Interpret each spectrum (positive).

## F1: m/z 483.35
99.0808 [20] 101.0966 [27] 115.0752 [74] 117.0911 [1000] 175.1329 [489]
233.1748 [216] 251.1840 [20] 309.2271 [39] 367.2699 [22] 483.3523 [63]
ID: Low-mass fragments fit 117.0911 C6H13O2+, 115.0752 C6H11O2+. RT 301 s.

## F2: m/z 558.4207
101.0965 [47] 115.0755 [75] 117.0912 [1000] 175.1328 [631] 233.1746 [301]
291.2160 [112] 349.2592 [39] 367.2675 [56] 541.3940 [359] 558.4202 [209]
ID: Low-mass fragments fit 117.0912 C6H13O2+, 115.0755 C6H11O2+. RT 317 s.

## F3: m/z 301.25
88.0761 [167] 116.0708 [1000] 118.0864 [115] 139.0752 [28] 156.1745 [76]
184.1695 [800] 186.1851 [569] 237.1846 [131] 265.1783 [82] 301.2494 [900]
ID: Low-mass fragments fit 156.1745 C10H22N+, 118.0864 C5H12NO2+, 116.0708 C5H10NO2+, 88.0761 C4H10NO+. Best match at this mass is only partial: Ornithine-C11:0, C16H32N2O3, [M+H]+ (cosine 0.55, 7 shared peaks). RT 294 s.

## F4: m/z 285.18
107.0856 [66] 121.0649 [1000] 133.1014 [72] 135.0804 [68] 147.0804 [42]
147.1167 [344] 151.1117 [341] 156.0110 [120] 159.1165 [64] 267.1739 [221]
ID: Low-mass fragments fit 151.1117 C10H15O+, 147.1167 C11H15+, 135.0804 C9H11O+, 133.1014 C10H13+, 121.0649 C8H9O+, 107.0856 C8H11+. RT 312 s.

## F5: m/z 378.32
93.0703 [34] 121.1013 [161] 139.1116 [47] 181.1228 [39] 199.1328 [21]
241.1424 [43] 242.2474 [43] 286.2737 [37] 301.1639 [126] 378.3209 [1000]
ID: Low-mass fragments fit 121.1013 C9H13+, 93.0703 C7H9+. RT 329 s.

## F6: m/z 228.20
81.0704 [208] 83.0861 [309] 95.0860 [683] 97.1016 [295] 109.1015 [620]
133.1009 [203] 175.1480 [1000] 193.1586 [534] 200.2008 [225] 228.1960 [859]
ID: No annotation. RT 305 s.

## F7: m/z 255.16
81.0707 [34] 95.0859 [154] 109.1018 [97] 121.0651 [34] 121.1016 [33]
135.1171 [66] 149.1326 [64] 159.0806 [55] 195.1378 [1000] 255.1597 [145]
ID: Low-mass fragments fit 149.1326 C11H17+, 135.1171 C10H15+, 109.1018 C8H13+, 95.0859 C7H11+. RT 317 s.

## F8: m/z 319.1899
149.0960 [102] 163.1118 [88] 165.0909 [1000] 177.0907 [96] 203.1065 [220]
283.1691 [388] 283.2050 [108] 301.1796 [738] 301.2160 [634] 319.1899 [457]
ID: Low-mass fragments fit 163.1118 C11H15O+, 149.0960 C10H13O+. RT 319 s.

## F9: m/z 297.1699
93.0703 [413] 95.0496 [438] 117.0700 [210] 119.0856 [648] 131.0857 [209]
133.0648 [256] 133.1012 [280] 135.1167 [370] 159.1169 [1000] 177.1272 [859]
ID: Low-mass fragments fit 159.1169 C12H15+, 135.1167 C10H15+, 133.1012 C10H13+, 131.0857 C10H11+, 119.0856 C9H11+, 117.0700 C9H9+, 95.0496 C6H7O+, 93.0703 C7H9+. RT 314 s.

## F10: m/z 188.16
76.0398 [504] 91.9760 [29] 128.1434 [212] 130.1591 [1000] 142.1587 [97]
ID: No confident match or formula. RT 297 s.

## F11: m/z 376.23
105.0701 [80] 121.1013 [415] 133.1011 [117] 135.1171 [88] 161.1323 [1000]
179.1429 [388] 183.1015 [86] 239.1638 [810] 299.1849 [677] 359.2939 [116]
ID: Low-mass fragments fit 161.1323 C12H17+, 135.1171 C10H15+, 133.1011 C10H13+, 121.1013 C9H13+, 105.0701 C8H9+. RT 325 s.

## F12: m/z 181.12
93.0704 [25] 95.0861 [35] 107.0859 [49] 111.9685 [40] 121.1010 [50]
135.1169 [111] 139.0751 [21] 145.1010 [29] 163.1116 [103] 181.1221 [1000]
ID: Low-mass fragments fit 107.0859 C8H11+. RT 298 s.

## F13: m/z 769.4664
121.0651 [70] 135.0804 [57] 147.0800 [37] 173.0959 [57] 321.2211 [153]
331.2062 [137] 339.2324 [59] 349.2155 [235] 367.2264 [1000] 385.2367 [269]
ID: Low-mass fragments fit 135.0804 C9H11O+, 121.0651 C8H9O+. RT 317 s.

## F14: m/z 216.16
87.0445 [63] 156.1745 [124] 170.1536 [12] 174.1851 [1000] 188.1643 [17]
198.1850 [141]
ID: Low-mass fragments fit 156.1745 C10H22N+, 87.0445 C4H7O2+. RT 310 s.

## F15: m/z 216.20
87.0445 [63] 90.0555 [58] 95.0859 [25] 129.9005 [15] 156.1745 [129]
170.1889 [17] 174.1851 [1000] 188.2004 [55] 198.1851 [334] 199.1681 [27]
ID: Not annotated. RT 320 s.

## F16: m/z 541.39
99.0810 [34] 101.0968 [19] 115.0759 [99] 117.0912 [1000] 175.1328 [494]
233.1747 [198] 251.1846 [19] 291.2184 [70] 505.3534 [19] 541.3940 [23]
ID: Low-mass fragments fit 117.0912 C6H13O2+, 115.0759 C6H11O2+. RT 319 s.

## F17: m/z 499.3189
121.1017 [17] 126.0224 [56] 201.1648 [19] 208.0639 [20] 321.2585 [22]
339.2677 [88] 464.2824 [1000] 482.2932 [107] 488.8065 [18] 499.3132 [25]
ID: Unknown. RT 318 s.

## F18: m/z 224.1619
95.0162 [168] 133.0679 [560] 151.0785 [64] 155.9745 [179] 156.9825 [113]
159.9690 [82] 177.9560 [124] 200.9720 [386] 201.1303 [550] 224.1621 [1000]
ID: Reads as inorganic or metal-containing ion. This scan alone may not settle the call. Confidence 0.78. RT 301 s.

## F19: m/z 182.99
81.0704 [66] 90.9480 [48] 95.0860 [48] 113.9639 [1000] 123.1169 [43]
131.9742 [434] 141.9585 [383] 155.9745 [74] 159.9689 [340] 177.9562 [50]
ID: Reads as inorganic or metal-containing ion. Confidence 0.80. RT 329 s.

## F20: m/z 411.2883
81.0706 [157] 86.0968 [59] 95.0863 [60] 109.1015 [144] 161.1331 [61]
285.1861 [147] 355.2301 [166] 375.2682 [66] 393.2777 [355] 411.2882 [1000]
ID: Low-mass fragments fit 161.1331 C12H17+, 109.1015 C8H13+, 86.0968 C5H12N+, 81.0706 C6H9+. RT 300 s.

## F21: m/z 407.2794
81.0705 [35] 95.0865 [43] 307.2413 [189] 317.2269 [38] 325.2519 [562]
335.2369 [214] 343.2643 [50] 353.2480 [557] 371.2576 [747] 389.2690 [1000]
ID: No annotation. RT 294 s.

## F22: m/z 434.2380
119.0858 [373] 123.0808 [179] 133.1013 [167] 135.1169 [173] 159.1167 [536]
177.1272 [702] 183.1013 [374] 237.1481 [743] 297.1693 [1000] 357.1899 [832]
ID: Low-mass fragments fit 159.1167 C12H15+, 135.1169 C10H15+, 133.1013 C10H13+, 123.0808 C8H11O+, 119.0858 C9H11+. RT 300 s.

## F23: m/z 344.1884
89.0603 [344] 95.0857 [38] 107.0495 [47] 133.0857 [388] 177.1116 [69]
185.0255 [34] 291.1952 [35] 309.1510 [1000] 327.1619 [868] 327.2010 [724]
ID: Low-mass fragments fit 89.0603 C4H9O2+. RT 293 s.

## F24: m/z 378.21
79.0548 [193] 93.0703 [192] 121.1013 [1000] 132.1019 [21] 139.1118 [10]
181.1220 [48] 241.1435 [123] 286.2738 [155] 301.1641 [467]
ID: Low-mass fragments fit 121.1013 C9H13+, 93.0703 C7H9+, 79.0548 C6H7+. RT 320 s.

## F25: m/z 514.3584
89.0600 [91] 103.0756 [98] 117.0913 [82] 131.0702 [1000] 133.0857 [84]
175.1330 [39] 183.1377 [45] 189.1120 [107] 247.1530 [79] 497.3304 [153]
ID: Low-mass fragments fit 131.0702 C6H11O3+, 117.0913 C6H13O2+, 103.0756 C5H11O2+, 89.0600 C4H9O2+. RT 301 s.

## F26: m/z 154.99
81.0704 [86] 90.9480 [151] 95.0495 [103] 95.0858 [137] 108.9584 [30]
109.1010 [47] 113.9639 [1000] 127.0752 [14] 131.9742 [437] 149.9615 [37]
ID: Likely iron adduct ion: FeC4H7N2O+. Confidence 0.92. RT 301 s.

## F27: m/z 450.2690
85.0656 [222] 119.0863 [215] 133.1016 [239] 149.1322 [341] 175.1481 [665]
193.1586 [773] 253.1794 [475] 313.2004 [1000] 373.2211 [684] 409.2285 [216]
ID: Low-mass fragments fit 149.1322 C11H17+, 133.1016 C10H13+, 119.0863 C9H11+, 85.0656 C5H9O+. RT 317 s.

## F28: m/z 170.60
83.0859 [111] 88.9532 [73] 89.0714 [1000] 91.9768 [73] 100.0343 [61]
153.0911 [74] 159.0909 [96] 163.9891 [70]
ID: No confident match or formula. RT 304 s.

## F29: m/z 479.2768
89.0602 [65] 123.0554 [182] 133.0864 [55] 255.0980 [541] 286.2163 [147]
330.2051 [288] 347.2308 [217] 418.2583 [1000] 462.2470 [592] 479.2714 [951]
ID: Low-mass fragments fit 133.0864 C6H13O3+, 123.0554 C6H7N2O+, 89.0602 C4H9O2+. RT 300 s.

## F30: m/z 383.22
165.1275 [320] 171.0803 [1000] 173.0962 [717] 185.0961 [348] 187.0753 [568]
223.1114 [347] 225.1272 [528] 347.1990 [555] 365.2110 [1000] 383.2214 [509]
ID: Low-mass fragments fit 165.1275 C11H17O+. RT 317 s.

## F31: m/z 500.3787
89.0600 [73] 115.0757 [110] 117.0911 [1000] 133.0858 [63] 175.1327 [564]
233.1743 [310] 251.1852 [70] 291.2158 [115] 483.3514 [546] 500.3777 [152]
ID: Low-mass fragments fit 133.0858 C6H13O3+, 117.0911 C6H13O2+, 115.0757 C6H11O2+, 89.0600 C4H9O2+. RT 304 s.

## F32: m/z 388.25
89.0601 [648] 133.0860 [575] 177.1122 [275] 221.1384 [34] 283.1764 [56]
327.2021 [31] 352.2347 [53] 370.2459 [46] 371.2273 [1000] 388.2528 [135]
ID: Low-mass fragments fit 133.0860 C6H13O3+, 89.0601 C4H9O2+. RT 294 s.

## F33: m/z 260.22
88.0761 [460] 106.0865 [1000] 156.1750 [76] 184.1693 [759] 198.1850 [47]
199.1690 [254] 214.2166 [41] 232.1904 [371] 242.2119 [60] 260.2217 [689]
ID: Unassigned. RT 309 s.

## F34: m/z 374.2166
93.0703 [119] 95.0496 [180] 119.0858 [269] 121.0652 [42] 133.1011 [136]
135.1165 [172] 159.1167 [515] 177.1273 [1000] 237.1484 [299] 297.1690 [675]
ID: Low-mass fragments fit 159.1167 C12H15+, 135.1165 C10H15+, 133.1011 C10H13+, 119.0858 C9H11+, 95.0496 C6H7O+, 93.0703 C7H9+. RT 313 s.

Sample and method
Organism or sample type: Homo sapiens
MS platform: Q Exactive
Run details: method: Q Exactive; material: feces
Title: AMG SeedGrant
MassIVE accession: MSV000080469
